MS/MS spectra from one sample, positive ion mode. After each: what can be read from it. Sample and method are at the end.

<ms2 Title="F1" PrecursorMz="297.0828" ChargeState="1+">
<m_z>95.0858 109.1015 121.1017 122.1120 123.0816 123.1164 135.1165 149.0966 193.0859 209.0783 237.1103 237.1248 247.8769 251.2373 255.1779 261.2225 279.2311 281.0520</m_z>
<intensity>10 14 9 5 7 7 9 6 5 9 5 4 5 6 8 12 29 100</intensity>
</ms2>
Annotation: Reads as siloxane background ion. Confidence 0.95. Observed at 6.6 min.

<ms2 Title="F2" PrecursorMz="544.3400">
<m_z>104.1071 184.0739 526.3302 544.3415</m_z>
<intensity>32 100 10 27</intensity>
<ann>"C5H14NO+" "C5H15NO4P+" "C28H49NO6P+" "C28H51NO7P+ precursor"</ann>
</ms2>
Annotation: Probably LPC 20:4, C28H50NO7P, as [M+H]+. Confidence 0.73. Observed at 6.7 min.

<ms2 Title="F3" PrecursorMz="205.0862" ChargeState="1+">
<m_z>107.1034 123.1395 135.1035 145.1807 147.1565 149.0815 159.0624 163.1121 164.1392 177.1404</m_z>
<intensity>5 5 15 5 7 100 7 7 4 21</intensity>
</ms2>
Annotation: Ion formula probably C12H13O3+. A better scan would help confirm this. Much of the strong signal is not assigned to this ion. Observed at 6.9 min.

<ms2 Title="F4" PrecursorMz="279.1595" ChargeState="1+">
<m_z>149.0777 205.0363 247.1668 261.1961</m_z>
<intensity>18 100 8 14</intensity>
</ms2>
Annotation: The ion is C16H23O4+. A better scan would help confirm this. Much of the strong signal is not assigned to this ion. Observed at 6.9 min.

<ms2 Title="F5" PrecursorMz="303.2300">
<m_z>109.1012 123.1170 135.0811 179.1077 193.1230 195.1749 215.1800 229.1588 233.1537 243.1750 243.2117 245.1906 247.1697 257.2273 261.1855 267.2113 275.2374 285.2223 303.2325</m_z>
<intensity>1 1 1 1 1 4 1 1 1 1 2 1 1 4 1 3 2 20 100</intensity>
<ann>"C8H13+" "C9H15+" "C9H11O+" "C11H15O2+" "C12H17O2+" "C13H23O+" "C16H23+" "C16H21O+" "C15H21O2+" "C17H23O+" "C18H27+" "C17H25O+" "C16H23O2+" "C19H29+" "C17H25O2+" "C20H27+" "C19H31O+" "C20H29O+" "C20H31O2+ precursor"</ann>
</ms2>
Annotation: Ion formula probably C20H31O2+. Confidence 0.80. Observed at 6.9 min.

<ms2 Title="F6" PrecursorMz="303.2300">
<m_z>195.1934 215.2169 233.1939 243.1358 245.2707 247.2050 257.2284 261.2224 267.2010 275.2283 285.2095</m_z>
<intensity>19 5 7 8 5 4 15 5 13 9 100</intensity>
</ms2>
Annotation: Ion formula probably C18H32NaO2+. A better scan would help confirm this. Much of the strong signal is not assigned to this ion. Observed at 6.9 min.

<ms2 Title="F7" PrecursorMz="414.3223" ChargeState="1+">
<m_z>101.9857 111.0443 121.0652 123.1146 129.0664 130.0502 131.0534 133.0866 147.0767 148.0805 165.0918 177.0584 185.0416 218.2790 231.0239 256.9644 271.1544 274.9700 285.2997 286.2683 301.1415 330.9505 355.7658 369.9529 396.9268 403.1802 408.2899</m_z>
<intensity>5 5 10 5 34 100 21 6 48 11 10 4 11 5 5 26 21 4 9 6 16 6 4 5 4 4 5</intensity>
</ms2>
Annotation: Tentatively Glu-C18:0, CCCCCCCCCCCCCCCCCC(=O)NC(CCC(=O)O)C(=O)O or a related isomer (C23H43NO5, [M+H]+). Observed at 6.9 min.

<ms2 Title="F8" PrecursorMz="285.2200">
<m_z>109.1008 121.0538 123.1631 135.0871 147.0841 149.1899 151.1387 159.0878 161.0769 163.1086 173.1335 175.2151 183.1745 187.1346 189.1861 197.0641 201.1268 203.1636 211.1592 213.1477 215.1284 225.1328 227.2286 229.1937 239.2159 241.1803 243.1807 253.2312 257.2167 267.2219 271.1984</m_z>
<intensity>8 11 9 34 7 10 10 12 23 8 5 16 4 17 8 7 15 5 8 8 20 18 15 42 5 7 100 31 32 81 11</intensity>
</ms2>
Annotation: Ion formula probably C18H30NaO+. This ion alone may not settle the call. Much of the strong signal is not assigned to this ion. Observed at 7.0 min.

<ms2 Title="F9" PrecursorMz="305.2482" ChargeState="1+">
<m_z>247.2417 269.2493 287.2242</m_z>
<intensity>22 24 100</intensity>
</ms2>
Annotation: The ion is C20H33O2+. A better scan would help confirm this. Much of the strong signal is not assigned to this ion. Observed at 7.0 min.

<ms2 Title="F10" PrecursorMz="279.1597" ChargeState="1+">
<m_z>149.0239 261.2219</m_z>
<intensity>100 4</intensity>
<ann>"C8H5O3+" ""</ann>
</ms2>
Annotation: Tentatively Dibutyl phthalate, CCCCOC(=O)c1ccccc1C(=O)OCCCC or a related isomer (C16H22O4, [M+H]+). Confidence 0.51. Observed at 7.0 min.
Chance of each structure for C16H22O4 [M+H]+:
Dibutyl phthalate, CCCCOC(=O)c1ccccc1C(=O)OCCCC, p=0.51
Diisobutyl phthalate, CC(C)COC(=O)c1ccccc1C(=O)OCC(C)C, p=0.07
MEHP, CCCCC(CC)COC(=O)c1ccccc1C(=O)O, p=0.05
none of these, p=0.37

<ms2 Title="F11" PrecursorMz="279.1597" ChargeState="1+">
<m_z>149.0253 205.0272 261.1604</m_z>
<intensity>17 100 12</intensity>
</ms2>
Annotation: The ion is C16H23O4+. A better scan would help confirm this. Much of the strong signal is not assigned to this ion. Observed at 7.0 min.

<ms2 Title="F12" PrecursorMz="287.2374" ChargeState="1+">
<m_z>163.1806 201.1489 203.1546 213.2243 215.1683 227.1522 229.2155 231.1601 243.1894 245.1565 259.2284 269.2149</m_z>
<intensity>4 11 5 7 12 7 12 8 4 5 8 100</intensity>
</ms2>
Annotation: Ion formula probably C20H31O+. A better scan would help confirm this. Much of the strong signal is not assigned to this ion. Observed at 7.1 min.

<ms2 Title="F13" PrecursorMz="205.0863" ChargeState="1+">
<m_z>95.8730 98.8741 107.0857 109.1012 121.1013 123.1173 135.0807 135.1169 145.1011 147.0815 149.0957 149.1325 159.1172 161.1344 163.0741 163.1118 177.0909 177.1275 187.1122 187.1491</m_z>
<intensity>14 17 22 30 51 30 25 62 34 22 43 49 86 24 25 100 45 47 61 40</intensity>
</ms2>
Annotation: Ion formula probably C12H13O3+. A better scan would help confirm this. Observed at 7.1 min.

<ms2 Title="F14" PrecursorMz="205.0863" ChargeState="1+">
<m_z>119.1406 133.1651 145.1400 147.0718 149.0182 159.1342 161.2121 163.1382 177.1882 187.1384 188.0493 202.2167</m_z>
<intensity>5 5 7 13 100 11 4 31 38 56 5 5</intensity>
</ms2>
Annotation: Ion formula probably C12H13O3+. A better scan would help confirm this. Much of the strong signal is not assigned to this ion. Observed at 7.1 min.

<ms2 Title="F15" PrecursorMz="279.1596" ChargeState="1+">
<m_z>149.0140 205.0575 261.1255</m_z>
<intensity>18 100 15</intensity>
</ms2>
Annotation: The ion is C16H23O4+. A better scan would help confirm this. Much of the strong signal is not assigned to this ion. Observed at 7.2 min.

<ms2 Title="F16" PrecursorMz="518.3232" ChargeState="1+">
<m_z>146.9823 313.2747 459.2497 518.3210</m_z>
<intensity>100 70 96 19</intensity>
<ann>"C2H5NaO4P+" "C19H37O3+" "C21H41NaO7P+" "C24H50NNaO7P+ precursor"</ann>
</ms2>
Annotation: Tentatively the lipid LPC 16:0 (C24H50NO7P, [M+Na]+). Confidence 0.64. Observed at 7.2 min.

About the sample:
Instrument: LTQ Velos ETD
Run type: pooled QC
Method: LC-MS/MS lipidomics, positive mode
Project: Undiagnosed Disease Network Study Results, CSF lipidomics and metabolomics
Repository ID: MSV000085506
